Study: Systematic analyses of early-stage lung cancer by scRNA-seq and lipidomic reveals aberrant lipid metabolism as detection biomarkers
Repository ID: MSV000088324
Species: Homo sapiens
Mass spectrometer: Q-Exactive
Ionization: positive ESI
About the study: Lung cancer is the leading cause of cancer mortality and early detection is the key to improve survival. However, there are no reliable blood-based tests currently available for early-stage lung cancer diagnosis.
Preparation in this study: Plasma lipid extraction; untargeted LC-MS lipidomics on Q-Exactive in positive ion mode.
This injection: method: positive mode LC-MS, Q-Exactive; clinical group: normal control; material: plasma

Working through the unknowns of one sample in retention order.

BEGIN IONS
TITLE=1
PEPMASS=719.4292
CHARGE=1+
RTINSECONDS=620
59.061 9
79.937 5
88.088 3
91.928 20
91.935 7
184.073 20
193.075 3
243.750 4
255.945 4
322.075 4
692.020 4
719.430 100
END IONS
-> By mass alone: 88.088 C3H10N3+, 59.061 C2H7N2+. No confident formula. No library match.

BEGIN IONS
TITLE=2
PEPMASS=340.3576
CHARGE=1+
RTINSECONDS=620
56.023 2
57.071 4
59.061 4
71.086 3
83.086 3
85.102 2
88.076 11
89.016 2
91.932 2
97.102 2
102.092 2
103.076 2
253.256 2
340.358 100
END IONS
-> Ion C22H46NO+, likely [M+H]+ of C22H45NO; structure open. Estimated probability 0.89.
Annotated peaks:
  57.071 C4H9+
  71.086 C5H11+
  83.086 C6H11+
  85.102 C6H13+
  88.076 C4H10NO+
  97.102 C7H13+
  102.092 C5H12NO+
  340.358 C22H46NO+ (precursor)
Structure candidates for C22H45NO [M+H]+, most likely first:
  Docosanamide, CCCCCCCCCCCCCCCCCCCCCC(N)=O 8%
  4-octadecylmorpholine, CCCCCCCCCCCCCCCCCCN1CCOCC1 6%
  not listed 86%

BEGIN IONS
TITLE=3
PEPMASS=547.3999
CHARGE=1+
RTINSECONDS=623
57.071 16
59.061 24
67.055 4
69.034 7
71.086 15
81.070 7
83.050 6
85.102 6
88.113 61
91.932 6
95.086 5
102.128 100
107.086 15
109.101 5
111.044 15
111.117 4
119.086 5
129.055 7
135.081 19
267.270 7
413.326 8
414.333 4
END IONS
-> Tentative composition C33H55O6+. This spectrum alone may not be enough to confirm it. Some main peaks are unassigned, so the spectrum may be mixed.

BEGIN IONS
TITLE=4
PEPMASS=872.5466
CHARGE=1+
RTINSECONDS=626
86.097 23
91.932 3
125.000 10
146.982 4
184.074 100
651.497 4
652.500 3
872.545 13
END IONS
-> Tentative composition C47H80NNaO10P+. This ion alone may not settle the call. Estimated probability 0.65.
Annotated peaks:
  86.097 C5H12N+
  146.982 C2H5NaO4P+
  872.545 C47H80NNaO10P+ (precursor)

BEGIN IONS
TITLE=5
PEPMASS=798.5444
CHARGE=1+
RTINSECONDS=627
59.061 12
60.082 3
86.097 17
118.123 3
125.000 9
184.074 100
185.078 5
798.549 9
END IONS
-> Tentatively the lipid PC 34:1 (C42H82NO8P, [M+K]+). This ion alone may not settle the call. Estimated probability 0.60.
Annotated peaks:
  86.097 C5H12N+
  798.549 C42H82KNO8P+ (precursor)

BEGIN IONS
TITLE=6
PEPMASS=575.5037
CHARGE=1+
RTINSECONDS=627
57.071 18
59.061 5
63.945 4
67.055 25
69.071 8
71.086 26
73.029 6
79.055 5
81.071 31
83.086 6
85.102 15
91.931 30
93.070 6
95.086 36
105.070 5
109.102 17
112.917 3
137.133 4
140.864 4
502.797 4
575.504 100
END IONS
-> Ion C37H67O4+, likely [M+H-H2O]+ of C37H68O5; structure open. Class: Glycerolipids. Estimated probability 0.88.
Annotated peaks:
  57.071 C4H9+
  67.055 C5H7+
  69.071 C5H9+
  71.086 C5H11+
  73.029 C3H5O2+
  79.055 C6H7+
  81.071 C6H9+
  83.086 C6H11+
  85.102 C6H13+
  93.070 C7H9+
  95.086 C7H11+
  105.070 C8H9+
  109.102 C8H13+
  137.133 C10H17+
  575.504 C37H67O4+ (precursor)

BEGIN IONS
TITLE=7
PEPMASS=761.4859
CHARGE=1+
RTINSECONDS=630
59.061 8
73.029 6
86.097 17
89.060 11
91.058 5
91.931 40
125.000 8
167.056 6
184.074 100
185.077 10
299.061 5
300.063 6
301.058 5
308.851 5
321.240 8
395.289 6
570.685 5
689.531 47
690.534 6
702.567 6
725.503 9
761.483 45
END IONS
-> By mass alone: 89.060 C4H9O2+, 86.097 C5H12N+, 73.029 C3H5O2+, 59.061 C2H7N2+. No confident formula. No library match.

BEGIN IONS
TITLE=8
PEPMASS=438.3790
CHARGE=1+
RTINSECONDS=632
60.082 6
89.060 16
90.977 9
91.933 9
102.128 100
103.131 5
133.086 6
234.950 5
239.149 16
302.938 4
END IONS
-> Tentative composition C23H52NO6+. Class: Organooxygen compounds. Estimated probability 0.76.
Annotated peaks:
  239.149 C10H23O6+
